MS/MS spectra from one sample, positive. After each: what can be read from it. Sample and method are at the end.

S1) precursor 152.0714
major: m/z 134.0604 [C8H8NO+ loss of H2O], 152.0713 [C8H10NO2+ precursor]
moderate: m/z 76.9309, 93.0645, 106.0655 [C7H8N+ loss of CH2O2], 107.0850, 110.0055, 116.0509, 128.0209, 135.0419, 146.0241
minor: m/z 109.0967
Assignment: Ion C8H10NO2+, likely [M+H]+ of C8H9NO2; structure open. A better scan would help confirm this. It comes off at 133 s.
Possible structures for C8H9NO2 [M+H]+ (probability): 2-Amino-3-methylbenzoic acid, Cc1cccc(C(=O)O)c1N: 0.07 | N-Methylanthranilic Acid, CNc1ccccc1C(=O)O: 0.03 | other: 0.90

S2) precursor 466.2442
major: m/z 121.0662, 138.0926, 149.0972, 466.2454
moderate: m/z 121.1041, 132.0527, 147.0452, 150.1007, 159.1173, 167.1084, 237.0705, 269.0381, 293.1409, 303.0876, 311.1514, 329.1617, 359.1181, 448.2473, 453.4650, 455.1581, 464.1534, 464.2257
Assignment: The ion is C24H36NO8+. A better scan would help confirm this. It comes off at 135 s.

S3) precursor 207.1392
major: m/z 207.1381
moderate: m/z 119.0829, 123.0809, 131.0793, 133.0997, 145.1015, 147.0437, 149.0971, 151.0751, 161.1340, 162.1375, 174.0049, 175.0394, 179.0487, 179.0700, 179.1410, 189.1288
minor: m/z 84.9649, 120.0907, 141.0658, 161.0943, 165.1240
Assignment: Ion formula probably C13H19O2+. Possibly formed in the source. It comes off at 138 s.

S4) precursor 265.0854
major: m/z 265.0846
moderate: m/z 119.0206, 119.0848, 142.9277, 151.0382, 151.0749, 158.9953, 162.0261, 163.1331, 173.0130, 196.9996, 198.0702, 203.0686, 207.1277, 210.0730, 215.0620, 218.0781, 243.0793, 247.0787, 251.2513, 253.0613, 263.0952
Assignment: The ion is C15H14NaO3+. Another ion of the same compound would help confirm this. It comes off at 162 s.

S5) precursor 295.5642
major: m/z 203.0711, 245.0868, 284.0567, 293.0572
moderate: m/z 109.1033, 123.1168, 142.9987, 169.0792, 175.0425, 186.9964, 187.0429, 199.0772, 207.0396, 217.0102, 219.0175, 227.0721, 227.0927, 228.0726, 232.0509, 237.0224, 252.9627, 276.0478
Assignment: Unassigned. It comes off at 174 s.

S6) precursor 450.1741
major: m/z 288.1222, 450.1735 [C20H29NNaO9+ precursor]
moderate: m/z 289.1270
minor: m/z 113.0195 [C3H6NaO3+], 135.0442 [C8H7O2+], 138.0901, 149.1290, 159.1196, 186.0916, 191.0232, 229.0891, 281.0854, 290.1344 [C14H21NNaO4+], 346.9152, 358.6567, 360.1664 [C16H26NO8+ loss of C4H3NaO], 362.6545, 429.1924, 431.2048, 436.1121, 448.2027, 448.3171
Assignment: Ion C20H29NNaO9+, likely [M+Na]+ of C20H29NO9; structure open. A better scan would help confirm this. It comes off at 179 s.

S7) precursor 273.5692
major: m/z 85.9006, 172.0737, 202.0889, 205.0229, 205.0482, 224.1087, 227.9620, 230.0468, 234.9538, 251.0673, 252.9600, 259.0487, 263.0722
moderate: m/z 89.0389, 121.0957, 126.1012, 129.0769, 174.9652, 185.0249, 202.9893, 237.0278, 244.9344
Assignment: No annotation. It comes off at 187 s.

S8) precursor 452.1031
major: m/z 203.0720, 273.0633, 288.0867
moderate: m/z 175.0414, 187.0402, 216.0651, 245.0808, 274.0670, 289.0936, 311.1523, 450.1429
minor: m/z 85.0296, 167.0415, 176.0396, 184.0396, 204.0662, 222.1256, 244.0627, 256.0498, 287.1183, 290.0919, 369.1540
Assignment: Tentative formulas, best first: C17H26NO9S2+, score 0.27; C20H24NO7P2+, score 0.23. It comes off at 190 s.

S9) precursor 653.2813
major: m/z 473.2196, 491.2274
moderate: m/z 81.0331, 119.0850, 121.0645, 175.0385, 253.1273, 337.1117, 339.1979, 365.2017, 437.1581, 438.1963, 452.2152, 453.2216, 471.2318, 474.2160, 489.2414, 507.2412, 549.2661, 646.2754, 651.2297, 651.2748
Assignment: Precursor loses C6H10O5 to 491.2274, C6H12O6 to 473.2196. It comes off at 227 s.

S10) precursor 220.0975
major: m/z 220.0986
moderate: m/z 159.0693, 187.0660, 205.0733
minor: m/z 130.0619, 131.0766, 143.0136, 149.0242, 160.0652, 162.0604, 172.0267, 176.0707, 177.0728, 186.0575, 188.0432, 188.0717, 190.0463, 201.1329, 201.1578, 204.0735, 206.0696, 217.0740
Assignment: The ion is C12H14NO3+. A better scan would help confirm this. It comes off at 230 s.

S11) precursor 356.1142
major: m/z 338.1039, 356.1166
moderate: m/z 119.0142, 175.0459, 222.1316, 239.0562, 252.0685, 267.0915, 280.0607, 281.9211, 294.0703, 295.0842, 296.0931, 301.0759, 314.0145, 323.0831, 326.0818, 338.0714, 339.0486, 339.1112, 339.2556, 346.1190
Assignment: Precursor loses H2O to 338.1039. Tentative formulas, best first: C18H19N3O3P+, score 0.29; C19H19ClN3O2+, score 0.24. It comes off at 249 s.

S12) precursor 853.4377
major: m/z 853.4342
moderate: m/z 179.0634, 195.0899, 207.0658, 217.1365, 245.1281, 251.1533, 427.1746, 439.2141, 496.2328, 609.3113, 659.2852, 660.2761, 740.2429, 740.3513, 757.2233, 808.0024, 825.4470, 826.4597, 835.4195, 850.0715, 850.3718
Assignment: Precursor loses CO to 825.4470. It comes off at 257 s.

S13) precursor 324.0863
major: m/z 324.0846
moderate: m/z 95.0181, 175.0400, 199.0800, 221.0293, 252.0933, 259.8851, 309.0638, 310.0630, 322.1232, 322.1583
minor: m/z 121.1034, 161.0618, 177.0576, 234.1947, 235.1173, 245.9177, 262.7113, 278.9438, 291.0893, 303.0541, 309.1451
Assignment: Ion formula probably C16H15NNaO5+. Another ion of the same compound would help confirm this. It comes off at 263 s.

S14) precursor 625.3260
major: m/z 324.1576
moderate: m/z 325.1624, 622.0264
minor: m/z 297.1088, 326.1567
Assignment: Ion formula probably C36H46N2NaO6+. It comes off at 270 s.

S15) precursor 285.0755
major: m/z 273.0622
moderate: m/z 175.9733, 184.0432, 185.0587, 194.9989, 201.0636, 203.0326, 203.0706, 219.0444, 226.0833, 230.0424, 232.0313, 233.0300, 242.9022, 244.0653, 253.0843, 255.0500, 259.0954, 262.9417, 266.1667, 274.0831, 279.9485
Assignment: Ion formula probably C16H13O5+. Some main peaks are unassigned, so the spectrum may be mixed. It comes off at 275 s.

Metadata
Source: Citrus sinensis
Instrument: maXis 4G
Preparation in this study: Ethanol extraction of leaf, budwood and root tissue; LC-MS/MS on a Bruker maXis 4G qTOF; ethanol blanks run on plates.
Extract: ethanol
Health: Survivor
Setting: orchard grove
Material: Roots
Genotype: rootstock Swingle
Disease rating: 1
Strain: Hamlin scion
Study: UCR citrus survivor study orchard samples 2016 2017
